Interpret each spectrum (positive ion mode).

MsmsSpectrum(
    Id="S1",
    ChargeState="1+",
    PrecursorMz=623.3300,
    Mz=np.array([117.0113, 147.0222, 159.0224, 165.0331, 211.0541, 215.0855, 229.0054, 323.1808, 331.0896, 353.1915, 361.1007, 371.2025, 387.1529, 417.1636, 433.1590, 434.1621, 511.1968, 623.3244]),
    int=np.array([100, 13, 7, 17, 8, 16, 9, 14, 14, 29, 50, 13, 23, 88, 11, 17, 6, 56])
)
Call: Ranked ion formulas (unconfirmed): C33H53O7P2+ 0.21. Observed at 58.8 min.

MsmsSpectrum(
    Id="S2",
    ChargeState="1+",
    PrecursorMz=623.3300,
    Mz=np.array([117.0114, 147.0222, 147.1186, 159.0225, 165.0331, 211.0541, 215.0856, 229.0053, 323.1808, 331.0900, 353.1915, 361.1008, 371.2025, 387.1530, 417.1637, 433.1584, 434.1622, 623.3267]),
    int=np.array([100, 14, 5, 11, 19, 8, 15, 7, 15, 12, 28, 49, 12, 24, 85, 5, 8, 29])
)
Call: Ranked ion formulas (unconfirmed): C33H53O7P2+ 0.21. Observed at 59.8 min.

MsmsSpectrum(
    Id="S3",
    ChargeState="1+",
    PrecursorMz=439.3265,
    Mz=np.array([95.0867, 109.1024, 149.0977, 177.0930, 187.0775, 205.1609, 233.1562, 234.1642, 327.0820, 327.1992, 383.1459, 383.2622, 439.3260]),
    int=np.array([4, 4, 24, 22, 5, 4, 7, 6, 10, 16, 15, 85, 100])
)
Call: Ion formula probably C29H43O3+. (p = 0.51). Observed at 58.7 min.
Peaks:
95.0867 C7H11+
109.1024 C8H13+
149.0977 C10H13O+
177.0930 C11H13O2+
187.0775 C12H11O2+
205.1609 C14H21O+
233.1562 C15H21O2+
327.1992 C21H27O3+
383.2622 C25H35O3+ (loss of C4H8)
439.3260 C29H43O3+ precursor
Structure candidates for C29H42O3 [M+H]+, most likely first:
bis(3,5-ditert-butyl-4-hydroxyphenyl)methanone, CC(C)(C)c1cc(C(=O)c2cc(C(C)(C)C)c(O)c(C(C)(C)C)c2)cc(C(C)(C)C)c1O: 0.14
(2,4-ditert-butylphenyl) 3,5-ditert-butyl-4-hydroxybenzoate, CC(C)(C)c1ccc(OC(=O)c2cc(C(C)(C)C)c(O)c(C(C)(C)C)c2)c(C(C)(C)C)c1: 0.08
bis(2,6-ditert-butyl-4-hydroxyphenyl)methanone, CC(C)(C)c1cc(O)cc(C(C)(C)C)c1C(=O)c1c(C(C)(C)C)cc(O)cc1C(C)(C)C: 0.04
none of these: 0.74

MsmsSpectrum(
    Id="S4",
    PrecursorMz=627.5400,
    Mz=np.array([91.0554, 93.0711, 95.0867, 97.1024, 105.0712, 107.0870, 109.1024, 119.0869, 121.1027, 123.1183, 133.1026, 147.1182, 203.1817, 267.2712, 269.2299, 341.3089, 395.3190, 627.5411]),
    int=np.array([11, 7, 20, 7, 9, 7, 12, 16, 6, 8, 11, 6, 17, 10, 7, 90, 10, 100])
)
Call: Ion formula probably C41H71O4+. Observed at 60.2 min.
Peaks:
91.0554 C7H7+
93.0711 C7H9+
95.0867 C7H11+
97.1024 C7H13+
105.0712 C8H9+
107.0870 C8H11+
109.1024 C8H13+
119.0869 C9H11+
121.1027 C9H13+
123.1183 C9H15+
133.1026 C10H13+
147.1182 C11H15+
203.1817 C15H23+
267.2712 C18H35O+
269.2299 C20H29+
341.3089 C21H41O3+
395.3190 C24H43O4+
627.5411 C41H71O4+ precursor

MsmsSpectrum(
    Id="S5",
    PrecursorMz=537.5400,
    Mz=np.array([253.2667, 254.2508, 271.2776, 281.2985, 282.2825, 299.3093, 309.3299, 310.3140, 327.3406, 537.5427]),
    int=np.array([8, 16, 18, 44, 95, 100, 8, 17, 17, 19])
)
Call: C34H69N2O2+; most likely C34H68N2O2 as [M+H]+. No structure assigned. Likely class: Fatty Acyls. (p = 0.99). Observed at 60.6 min.
Peaks:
253.2667 C16H33N2+
254.2508 C16H32NO+
271.2776 C16H35N2O+
281.2985 C18H37N2+
282.2825 C18H36NO+
299.3093 C18H39N2O+
309.3299 C20H41N2+
310.3140 C20H40NO+
327.3406 C20H43N2O+
537.5427 C34H69N2O2+ precursor
Structure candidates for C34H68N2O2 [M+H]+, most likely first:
N-[2-(hexadecanoylamino)ethyl]hexadecanamide, CCCCCCCCCCCCCCCC(=O)NCCNC(=O)CCCCCCCCCCCCCCC: 0.30
CCCCCCCCCCCCCCCCCC(=O)NCCNC(=O)CCCCCCCCCCCCC (in silico): 0.04
none of these: 0.66

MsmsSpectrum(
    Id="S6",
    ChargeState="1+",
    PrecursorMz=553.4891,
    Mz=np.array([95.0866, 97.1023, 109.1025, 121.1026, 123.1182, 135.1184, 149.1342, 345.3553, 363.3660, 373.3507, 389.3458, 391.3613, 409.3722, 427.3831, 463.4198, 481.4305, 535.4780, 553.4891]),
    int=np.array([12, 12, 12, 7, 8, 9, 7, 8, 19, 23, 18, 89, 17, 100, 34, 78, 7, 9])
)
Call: Ion formula probably C34H65O5+. (p = 0.60). Observed at 57.9 min.
Peaks:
95.0866 C7H11+
97.1023 C7H13+
109.1025 C8H13+
121.1026 C9H13+
123.1182 C9H15+
135.1184 C10H15+
149.1342 C11H17+
345.3553 C25H45+
363.3660 C25H47O+
391.3613 C26H47O2+
409.3722 C26H49O3+
427.3831 C26H51O4+
463.4198 C30H55O3+ (loss of C4H10O2)
481.4305 C30H57O4+ (loss of C4H8O)
535.4780 C34H63O4+ (loss of H2O)
553.4891 C34H65O5+ precursor

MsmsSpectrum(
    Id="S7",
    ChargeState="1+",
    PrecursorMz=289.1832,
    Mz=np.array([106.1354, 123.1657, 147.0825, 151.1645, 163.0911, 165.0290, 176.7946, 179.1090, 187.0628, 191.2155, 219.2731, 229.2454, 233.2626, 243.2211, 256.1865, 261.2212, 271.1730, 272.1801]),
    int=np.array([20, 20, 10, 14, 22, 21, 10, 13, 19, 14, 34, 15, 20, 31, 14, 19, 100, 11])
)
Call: Ion formula probably C18H25O3+. Some main peaks are unassigned, so the spectrum may be mixed. Observed at 60.6 min.

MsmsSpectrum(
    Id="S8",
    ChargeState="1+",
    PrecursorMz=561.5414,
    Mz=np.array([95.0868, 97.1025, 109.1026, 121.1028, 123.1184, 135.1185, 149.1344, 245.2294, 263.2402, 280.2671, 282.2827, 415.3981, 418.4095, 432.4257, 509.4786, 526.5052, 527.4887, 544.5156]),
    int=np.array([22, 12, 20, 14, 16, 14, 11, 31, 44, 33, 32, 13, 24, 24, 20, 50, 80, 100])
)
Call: C36H69N2O2+; most likely C36H68N2O2 as [M+H]+. No structure assigned. (p = 0.81). Observed at 58.2 min.
Peaks:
95.0868 C7H11+
97.1025 C7H13+
109.1026 C8H13+
121.1028 C9H13+
123.1184 C9H15+
135.1185 C10H15+
149.1344 C11H17+
245.2294 C18H29+
263.2402 C18H31O+
280.2671 C18H34NO+
282.2827 C18H36NO+
415.3981 C29H51O+
418.4095 C28H52NO+
432.4257 C29H54NO+
526.5052 C36H64NO+ (loss of H2O + NH3)
544.5156 C36H66NO2+ (loss of NH3)

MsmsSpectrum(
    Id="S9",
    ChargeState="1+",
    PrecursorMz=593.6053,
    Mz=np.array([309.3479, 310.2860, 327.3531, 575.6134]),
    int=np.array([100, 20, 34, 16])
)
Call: The ion is C38H77N2O2+. This scan alone may not settle the call. Some main peaks are unassigned, so the spectrum may be mixed. Observed at 60.0 min.

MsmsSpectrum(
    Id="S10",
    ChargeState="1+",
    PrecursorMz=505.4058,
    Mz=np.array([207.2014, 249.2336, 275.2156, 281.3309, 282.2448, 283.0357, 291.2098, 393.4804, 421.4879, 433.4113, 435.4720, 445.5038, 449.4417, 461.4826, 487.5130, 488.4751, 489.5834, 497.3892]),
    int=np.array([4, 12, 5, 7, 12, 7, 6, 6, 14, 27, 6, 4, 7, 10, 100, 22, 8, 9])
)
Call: Ion formula probably C30H53N2O4+. This scan alone may not settle the call. Observed at 60.7 min.

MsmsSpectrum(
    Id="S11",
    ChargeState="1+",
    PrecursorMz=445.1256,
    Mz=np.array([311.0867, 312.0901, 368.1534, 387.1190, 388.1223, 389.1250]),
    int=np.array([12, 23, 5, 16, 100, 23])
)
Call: Likely metal adduct ion. (p = 0.52). Observed at 60.0 min.

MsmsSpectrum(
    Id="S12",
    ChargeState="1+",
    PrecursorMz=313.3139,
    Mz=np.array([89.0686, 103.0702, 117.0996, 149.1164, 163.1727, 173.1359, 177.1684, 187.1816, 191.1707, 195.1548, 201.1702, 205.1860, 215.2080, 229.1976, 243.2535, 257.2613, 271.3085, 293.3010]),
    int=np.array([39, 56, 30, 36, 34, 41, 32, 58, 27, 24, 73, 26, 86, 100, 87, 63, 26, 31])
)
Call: The ion is C20H41O2+. This scan alone may not settle the call. Some main peaks are unassigned, so the spectrum may be mixed. Observed at 59.7 min.

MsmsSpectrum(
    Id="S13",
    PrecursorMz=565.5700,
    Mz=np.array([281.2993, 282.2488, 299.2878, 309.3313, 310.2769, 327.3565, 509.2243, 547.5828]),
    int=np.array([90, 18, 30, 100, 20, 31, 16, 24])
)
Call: Ion formula probably C36H73N2O2+. (p = 0.61). Observed at 59.5 min.
Peaks:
281.2993 C18H37N2+
309.3313 C20H41N2+
310.2769 C19H36NO2+

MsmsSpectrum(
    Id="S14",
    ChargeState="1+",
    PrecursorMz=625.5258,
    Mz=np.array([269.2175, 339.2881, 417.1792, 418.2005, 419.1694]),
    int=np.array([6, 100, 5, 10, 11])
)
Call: The ion is C41H69O4+. This scan alone may not settle the call. Observed at 58.1 min.

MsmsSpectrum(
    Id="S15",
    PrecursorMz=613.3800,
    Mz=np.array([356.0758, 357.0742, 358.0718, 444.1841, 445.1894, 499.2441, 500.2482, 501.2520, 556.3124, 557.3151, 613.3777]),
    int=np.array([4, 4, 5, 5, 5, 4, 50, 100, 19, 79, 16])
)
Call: Ranked ion formulas (unconfirmed): C36H53O8+ 0.41. Observed at 59.8 min.

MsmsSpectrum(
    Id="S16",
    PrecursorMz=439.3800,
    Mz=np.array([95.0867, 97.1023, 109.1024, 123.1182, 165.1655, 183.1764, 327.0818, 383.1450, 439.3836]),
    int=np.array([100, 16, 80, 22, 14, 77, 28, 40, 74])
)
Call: Ion formula probably C27H51O4+. (p = 0.80). Observed at 57.7 min.
Peaks:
95.0867 C7H11+
97.1023 C7H13+
109.1024 C8H13+
123.1182 C9H15+
165.1655 C12H21+
183.1764 C12H23O+
439.3836 C27H51O4+ precursor

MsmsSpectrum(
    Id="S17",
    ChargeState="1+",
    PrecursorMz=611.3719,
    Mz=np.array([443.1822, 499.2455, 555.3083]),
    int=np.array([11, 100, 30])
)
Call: Ion formula probably C40H52O3P+. Likely class: Benzene and substituted derivatives. (p = 0.66). Observed at 58.2 min.
Peaks:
443.1822 C28H28O3P+
499.2455 C32H36O3P+
555.3083 C36H44O3P+ (loss of C4H8)
Structure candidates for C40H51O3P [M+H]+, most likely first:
CC(C)(C)c1ccc(OP(Oc2ccc(-c3ccccc3)cc2)Oc2ccc(C(C)(C)C)cc2C(C)(C)C)c(C(C)(C)C)c1 (in silico): 0.10
none of these: 0.90

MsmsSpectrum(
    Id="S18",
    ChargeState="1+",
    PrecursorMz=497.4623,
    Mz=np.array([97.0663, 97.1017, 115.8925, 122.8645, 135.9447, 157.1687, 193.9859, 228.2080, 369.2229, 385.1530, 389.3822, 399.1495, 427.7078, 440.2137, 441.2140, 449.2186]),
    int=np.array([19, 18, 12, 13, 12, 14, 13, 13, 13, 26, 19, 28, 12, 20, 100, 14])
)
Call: Small ions: 97.1017 C7H13+, 97.0663 C6H9O+. Observed at 59.1 min.

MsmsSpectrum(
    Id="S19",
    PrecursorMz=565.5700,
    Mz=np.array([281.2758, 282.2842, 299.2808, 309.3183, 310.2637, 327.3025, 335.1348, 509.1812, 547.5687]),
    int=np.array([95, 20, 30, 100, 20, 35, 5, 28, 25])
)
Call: Tentatively N-[2-(hexadecanoylamino)ethyl]octadecanamide, CCCCCCCCCCCCCCCCCC(=O)NCCNC(=O)CCCCCCCCCCCCCCC or a related isomer (C36H72N2O2, [M+H]+). This scan alone may not settle the call. (p = 0.69). Observed at 58.4 min.
Peaks:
309.3183 C21H41O+
Structure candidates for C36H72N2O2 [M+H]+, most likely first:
N-[2-(hexadecanoylamino)ethyl]octadecanamide, CCCCCCCCCCCCCCCCCC(=O)NCCNC(=O)CCCCCCCCCCCCCCC: 0.69
none of these: 0.31

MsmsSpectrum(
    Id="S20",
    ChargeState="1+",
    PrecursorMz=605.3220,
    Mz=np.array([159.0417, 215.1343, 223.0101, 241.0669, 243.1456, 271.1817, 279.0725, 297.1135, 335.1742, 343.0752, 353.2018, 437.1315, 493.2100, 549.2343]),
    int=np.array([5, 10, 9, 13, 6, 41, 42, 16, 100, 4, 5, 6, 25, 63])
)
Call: [M+H]+ of C33H50O6P2, probably Bis (2,4-di-tert-butylphenyl) pentaerythritol diphosphite, CC(C)(C)c1ccc(OP2OCC3(CO2)COP(Oc2ccc(C(C)(C)C)cc2C(C)(C)C)OC3)c(C(C)(C)C)c1. Likely class: Benzene and substituted derivatives. This scan alone may not settle the call. (p = 0.73). Observed at 57.9 min.
Peaks:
437.1315 C21H27O6P2+
Structure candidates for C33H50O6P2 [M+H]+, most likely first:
Bis (2,4-di-tert-butylphenyl) pentaerythritol diphosphite, CC(C)(C)c1ccc(OP2OCC3(CO2)COP(Oc2ccc(C(C)(C)C)cc2C(C)(C)C)OC3)c(C(C)(C)C)c1: 0.73
none of these: 0.27

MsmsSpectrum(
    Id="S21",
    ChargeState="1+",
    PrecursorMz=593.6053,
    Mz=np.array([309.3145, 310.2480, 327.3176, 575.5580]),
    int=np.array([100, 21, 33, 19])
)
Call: The ion is C38H77N2O2+. This scan alone may not settle the call. Observed at 58.7 min.

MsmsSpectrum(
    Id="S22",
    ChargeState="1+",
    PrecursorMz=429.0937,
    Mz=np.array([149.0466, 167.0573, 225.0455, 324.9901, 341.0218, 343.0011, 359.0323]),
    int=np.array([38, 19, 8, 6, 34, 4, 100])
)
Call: Likely siloxane background ion. (p = 0.95). Observed at 60.1 min.

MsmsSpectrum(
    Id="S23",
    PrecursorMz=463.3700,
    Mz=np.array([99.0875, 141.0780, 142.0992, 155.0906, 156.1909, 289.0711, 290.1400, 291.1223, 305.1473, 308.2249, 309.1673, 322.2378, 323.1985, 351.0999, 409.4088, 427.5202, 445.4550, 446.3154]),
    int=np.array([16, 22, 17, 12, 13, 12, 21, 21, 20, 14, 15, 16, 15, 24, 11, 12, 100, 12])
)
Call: Small ions: 142.0992 C6H12N3O+, 141.0780 C5H9N4O+. Observed at 58.6 min.

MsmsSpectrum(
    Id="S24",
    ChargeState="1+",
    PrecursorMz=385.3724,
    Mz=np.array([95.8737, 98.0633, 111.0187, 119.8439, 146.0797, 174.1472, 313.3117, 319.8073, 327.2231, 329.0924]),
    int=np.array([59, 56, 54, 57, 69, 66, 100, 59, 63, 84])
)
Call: Ion formula probably C24H49O3+. This scan alone may not settle the call. Observed at 59.7 min.

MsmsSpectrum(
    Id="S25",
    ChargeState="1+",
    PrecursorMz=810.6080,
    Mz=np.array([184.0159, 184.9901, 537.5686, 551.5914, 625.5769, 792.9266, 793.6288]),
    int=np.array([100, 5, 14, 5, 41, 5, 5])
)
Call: Ion formula probably C46H85NO8P+. Likely class: Glycerophospholipids. (p = 0.82). Observed at 59.0 min.
Peaks:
537.5686 C36H73O2+
625.5769 C39H78O3P+

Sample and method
Species: Mus musculus
Instrument: LTQ Orbitrap Velos
Study design: Lipidomics of mouse dendritic cells infected with wild-type West Nile virus (NY strain), compared with mock-inoculated and untreated cells. Cells were sampled over a time course from 0 to 24 hours with two biological replicates per condition.
Preparation in this study: Lipid extraction from about 2x10^5 dendritic cells; LC-MS in positive ion mode on an LTQ Orbitrap Velos.
Sample: treatment: mock inoculum; material: dendritic cells; time: 24 h; method: lipidomics, positive mode, LTQ Orbitrap Velos
Project: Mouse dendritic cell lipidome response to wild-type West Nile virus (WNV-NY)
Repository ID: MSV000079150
